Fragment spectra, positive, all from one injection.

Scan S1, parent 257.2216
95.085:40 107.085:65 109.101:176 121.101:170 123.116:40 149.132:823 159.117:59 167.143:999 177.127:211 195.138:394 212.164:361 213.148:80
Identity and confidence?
Tentative composition C14H29N2O2+. Another ion of the same compound would help confirm this. Estimated probability 0.82. It comes off at 3.0 min.
Assigned peaks: 107.085 C8H11+ | 109.101 C8H13+ | 121.101 C9H13+ | 149.132 C11H17+ | 167.143 C11H19O+ | 212.164 C12H22NO2+

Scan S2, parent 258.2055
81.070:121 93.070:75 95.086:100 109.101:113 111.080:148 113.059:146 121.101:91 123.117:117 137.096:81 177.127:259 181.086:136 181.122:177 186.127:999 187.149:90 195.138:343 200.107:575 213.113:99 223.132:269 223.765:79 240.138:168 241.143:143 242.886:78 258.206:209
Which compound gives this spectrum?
The ion is C14H28NO3+. This scan alone may not settle the call. It comes off at 3.1 min.

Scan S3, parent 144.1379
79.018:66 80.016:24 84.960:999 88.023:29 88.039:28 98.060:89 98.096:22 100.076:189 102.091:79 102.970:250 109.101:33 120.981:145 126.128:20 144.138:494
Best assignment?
Tentative composition C8H18NO+. This scan alone may not settle the call. Much of the strong signal is not assigned to this ion. It comes off at 2.8 min.

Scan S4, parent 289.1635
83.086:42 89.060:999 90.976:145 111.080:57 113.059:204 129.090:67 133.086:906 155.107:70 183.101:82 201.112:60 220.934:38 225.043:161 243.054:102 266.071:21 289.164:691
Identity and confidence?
C14H25O6+; most likely C14H24O6 as [M+H]+. No structure assigned. This scan alone may not settle the call. Estimated probability 0.84. It comes off at 3.3 min.
Assigned peaks: 83.086 C6H11+ | 89.060 C4H9O2+ | 111.080 C7H11O+ | 113.059 C6H9O2+ | 129.090 C7H13O2+ | 133.086 C6H13O3+ | 155.107 C9H15O2+ | 183.101 C10H15O3+ | 201.112 C10H17O4+ | 289.164 precursor

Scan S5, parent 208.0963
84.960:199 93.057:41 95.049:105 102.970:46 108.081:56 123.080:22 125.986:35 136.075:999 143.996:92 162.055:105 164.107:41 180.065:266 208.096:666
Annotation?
C11H14NO3+; most likely C11H13NO3 as [M+H]+. No structure assigned. Estimated probability 0.75. It comes off at 3.2 min.
Assigned peaks: 95.049 C6H7O+ | 108.081 C7H10N+ | 136.075 C8H10NO+ | 162.055 C9H8NO2+ | 164.107 C10H14NO+ | 180.065 C9H10NO3+ | 208.096 precursor
Possible structures for C11H13NO3 [M+H]+ (probability): ethyl 4-[formyl(methyl)amino]benzoate, CCOC(=O)c1ccc(N(C)C=O)cc1 0.29 | ethyl N-(4-formylphenyl)-N-methylcarbamate, CCOC(=O)N(C)c1ccc(C=O)cc1 0.04 | other 0.67

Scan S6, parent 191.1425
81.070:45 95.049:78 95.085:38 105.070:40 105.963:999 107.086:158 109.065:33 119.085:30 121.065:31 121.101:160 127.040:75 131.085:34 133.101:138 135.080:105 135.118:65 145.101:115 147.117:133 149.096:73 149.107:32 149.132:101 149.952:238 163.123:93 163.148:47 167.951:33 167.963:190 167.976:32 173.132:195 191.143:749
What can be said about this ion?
Tentative composition C13H19O+. It comes off at 3.1 min.

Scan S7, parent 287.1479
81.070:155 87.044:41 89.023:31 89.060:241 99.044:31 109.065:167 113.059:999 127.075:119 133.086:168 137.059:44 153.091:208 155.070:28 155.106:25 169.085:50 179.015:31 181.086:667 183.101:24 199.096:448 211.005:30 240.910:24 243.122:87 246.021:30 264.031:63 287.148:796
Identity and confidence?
Tentative composition C14H23O6+. The call may need more than this one scan. Estimated probability 0.56. It comes off at 3.3 min.
Assigned peaks: 81.070 C6H9+ | 87.044 C4H7O2+ | 89.060 C4H9O2+ | 109.065 C7H9O+ | 113.059 C6H9O2+ | 127.075 C7H11O2+ | 133.086 C6H13O3+ | 137.059 C8H9O2+ | 153.091 C9H13O2+ | 169.085 C9H13O3+ | 181.086 C10H13O3+ | 199.096 C10H15O4+ | 243.122 C12H19O5+ | 287.148 precursor
Possible structures for C14H22O6 [M+H]+ (probability): C=C(C)C(=O)OCCOCCOCCOC(=O)C(=C)C 0.37 | other 0.63

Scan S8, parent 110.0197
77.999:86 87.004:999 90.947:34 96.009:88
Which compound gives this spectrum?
Probably not a sample metabolite as such: magnesium adduct ion, MgC2H4N3O+. This scan alone may not settle the call. Estimated probability 0.90. It comes off at 3.2 min.

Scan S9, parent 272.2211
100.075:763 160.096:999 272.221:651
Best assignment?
C15H30NO3+; most likely C15H29NO3 as [M+H]+. No structure assigned. Estimated probability 0.96. It comes off at 3.4 min.
Assigned peaks: 100.075 C5H10NO+ | 160.096 C7H14NO3+ | 272.221 precursor

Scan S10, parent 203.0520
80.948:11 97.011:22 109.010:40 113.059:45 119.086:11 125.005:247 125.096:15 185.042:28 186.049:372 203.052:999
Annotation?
[M+H]+ of C12H10OS; best candidate, uncertain: Diphenylsulfoxide, [O-][S+](c1ccccc1)c1ccccc1. Estimated probability 0.65. It comes off at 3.3 min.
Assigned peaks: 97.011 C5H5S+ | 109.010 C6H5S+ | 125.005 C6H5OS+ | 185.042 C12H9S+ | 186.049 C12H10S+• | 203.052 precursor
Possible structures for C12H10OS [M+H]+ (probability): Diphenylsulfoxide, [O-][S+](c1ccccc1)c1ccccc1 0.65 | other 0.35

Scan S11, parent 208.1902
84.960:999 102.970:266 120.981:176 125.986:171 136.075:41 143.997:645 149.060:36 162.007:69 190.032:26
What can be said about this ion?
Tentative composition C10H26NO3+. Another ion of the same compound would help confirm this. Much of the strong signal is not assigned to this ion. It comes off at 3.3 min.

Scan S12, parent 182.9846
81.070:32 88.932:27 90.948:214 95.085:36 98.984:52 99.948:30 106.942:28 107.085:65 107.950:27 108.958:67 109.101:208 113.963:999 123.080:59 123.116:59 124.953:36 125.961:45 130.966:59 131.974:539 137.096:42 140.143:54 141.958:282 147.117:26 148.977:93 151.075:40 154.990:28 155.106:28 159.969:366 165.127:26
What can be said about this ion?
Reads as inorganic or metal-containing ion. This scan alone may not settle the call. Estimated probability 0.78. It comes off at 3.2 min.

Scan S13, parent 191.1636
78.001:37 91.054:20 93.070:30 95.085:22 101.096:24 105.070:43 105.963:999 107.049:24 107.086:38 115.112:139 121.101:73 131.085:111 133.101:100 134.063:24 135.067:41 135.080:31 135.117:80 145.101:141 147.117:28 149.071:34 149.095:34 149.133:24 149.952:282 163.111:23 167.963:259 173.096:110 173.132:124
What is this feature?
The ion is C10H23O3+. This scan alone may not settle the call. Much of the strong signal is not assigned to this ion. It comes off at 3.3 min.

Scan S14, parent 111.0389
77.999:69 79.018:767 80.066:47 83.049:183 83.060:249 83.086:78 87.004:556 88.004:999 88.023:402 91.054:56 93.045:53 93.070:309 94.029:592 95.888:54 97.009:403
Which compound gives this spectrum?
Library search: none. No formula scored well. It comes off at 2.8 min.

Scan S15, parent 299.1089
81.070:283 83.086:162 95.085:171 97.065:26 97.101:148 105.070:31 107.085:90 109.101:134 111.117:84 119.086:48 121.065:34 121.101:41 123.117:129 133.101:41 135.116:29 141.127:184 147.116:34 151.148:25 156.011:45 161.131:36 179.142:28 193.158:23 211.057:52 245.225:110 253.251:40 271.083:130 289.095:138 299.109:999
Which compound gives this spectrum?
Tentative composition C12H20NaO7+. Another ion of the same compound would help confirm this. Estimated probability 0.72. It comes off at 3.2 min.
Assigned peaks: 81.070 C6H9+ | 83.086 C6H11+ | 95.085 C7H11+ | 97.065 C6H9O+ | 97.101 C7H13+ | 105.070 C8H9+ | 107.085 C8H11+ | 109.101 C8H13+ | 111.117 C8H15+ | 119.086 C9H11+ | 121.065 C8H9O+ | 121.101 C9H13+ | 123.117 C9H15+ | 133.101 C10H13+ | 135.116 C10H15+ | 141.127 C9H17O+ | 147.116 C11H15+ | 211.057 C8H12NaO5+ | 299.109 precursor

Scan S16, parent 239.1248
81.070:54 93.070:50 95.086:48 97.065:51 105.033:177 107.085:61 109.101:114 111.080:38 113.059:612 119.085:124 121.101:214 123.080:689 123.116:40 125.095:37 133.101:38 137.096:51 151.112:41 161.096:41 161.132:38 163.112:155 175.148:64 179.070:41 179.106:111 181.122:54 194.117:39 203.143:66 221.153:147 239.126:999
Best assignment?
Tentative composition C11H20NaO4+. Estimated probability 0.68. It comes off at 3.2 min.
Assigned peaks: 81.070 C6H9+ | 93.070 C7H9+ | 95.086 C7H11+ | 97.065 C6H9O+ | 105.033 C7H5O+ | 107.085 C8H11+ | 109.101 C8H13+ | 111.080 C7H11O+ | 113.059 C6H9O2+ | 119.085 C9H11+ | 121.101 C9H13+ | 123.080 C8H11O+ | 123.116 C9H15+ | 133.101 C10H13+ | 137.096 C9H13O+ | 151.112 C10H15O+ | 161.096 C11H13O+ | 163.112 C11H15O+ | 179.106 C11H15O2+ | 181.122 C11H17O2+ | 239.126 precursor
Possible structures for C11H20O4 [M+Na]+ (probability): Dimethyl azelate, COC(=O)CCCCCCCC(=O)OC 0.25 | other 0.75

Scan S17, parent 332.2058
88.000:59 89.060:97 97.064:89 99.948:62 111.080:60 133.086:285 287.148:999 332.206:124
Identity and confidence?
C16H30NO6+; most likely C16H26O6 as [M+NH4]+. No structure assigned. This scan alone may not settle the call. Estimated probability 0.86. It comes off at 3.2 min.
Assigned peaks: 89.060 C4H9O2+ | 97.064 C6H9O+ | 111.080 C7H11O+ | 133.086 C6H13O3+ | 287.148 C14H23O6+ | 332.206 precursor

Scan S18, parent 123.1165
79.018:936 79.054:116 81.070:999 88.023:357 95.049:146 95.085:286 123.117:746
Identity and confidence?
The ion is C9H15+. It comes off at 3.0 min.

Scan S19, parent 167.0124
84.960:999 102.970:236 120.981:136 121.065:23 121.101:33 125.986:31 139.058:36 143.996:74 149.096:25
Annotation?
Reads as inorganic or metal-containing ion. Estimated probability 0.80. It comes off at 2.9 min.

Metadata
Source: Homo sapiens
Mass spectrometer: Q Exactive
Sample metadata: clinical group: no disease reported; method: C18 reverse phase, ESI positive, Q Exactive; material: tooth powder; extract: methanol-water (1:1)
Study: phase2 1000 teeth
MassIVE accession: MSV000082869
